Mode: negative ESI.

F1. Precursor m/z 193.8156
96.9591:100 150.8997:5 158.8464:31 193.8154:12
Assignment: Likely inorganic or metal-containing ion. This scan alone may not settle the call. Retention 1.4 min. Collision energy 30.

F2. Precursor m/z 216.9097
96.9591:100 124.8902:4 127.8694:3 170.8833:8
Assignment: Likely inorganic or metal-containing ion. Retention 1.4 min. Collision energy 30.

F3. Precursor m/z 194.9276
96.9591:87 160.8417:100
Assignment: Likely inorganic or metal-containing ion. Retention 1.4 min. Collision energy 30.

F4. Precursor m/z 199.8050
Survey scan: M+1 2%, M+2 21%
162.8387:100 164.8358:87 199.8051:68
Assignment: Likely inorganic or metal-containing ion. This scan alone may not settle the call. Retention 1.4 min. Collision energy 30.

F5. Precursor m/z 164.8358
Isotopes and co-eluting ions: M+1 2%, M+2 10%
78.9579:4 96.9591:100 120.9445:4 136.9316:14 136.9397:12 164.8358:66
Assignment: Likely inorganic or metal-containing ion. Retention 1.4 min. Collision energy 30.

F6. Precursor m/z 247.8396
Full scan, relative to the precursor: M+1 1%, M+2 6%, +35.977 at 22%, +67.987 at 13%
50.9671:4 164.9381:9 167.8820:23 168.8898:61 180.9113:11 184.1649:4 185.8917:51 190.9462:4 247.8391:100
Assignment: Likely inorganic or metal-containing ion. Retention 1.4 min. Collision energy 30.

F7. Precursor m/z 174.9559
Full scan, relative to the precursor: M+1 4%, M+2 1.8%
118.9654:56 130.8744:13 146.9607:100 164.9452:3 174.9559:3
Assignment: Likely calcium adduct ion: CaC3H3O6-. Retention 1.4 min. Collision energy 30.

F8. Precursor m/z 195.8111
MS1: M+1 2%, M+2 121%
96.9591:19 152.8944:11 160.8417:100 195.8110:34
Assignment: Likely inorganic or metal-containing ion. This scan alone may not settle the call. Retention 1.4 min. Collision energy 30.

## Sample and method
Organism: Homo sapiens
Instrument: Thermo Q Exactive Orbitrap
Preparation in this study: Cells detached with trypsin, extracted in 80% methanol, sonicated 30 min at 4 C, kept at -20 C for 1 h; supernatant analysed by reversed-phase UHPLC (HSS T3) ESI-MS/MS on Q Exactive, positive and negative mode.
Method: negative mode, reversed phase
Material: cultured cells
Strain: T24 bladder cancer cell line
Time: 24 h
Run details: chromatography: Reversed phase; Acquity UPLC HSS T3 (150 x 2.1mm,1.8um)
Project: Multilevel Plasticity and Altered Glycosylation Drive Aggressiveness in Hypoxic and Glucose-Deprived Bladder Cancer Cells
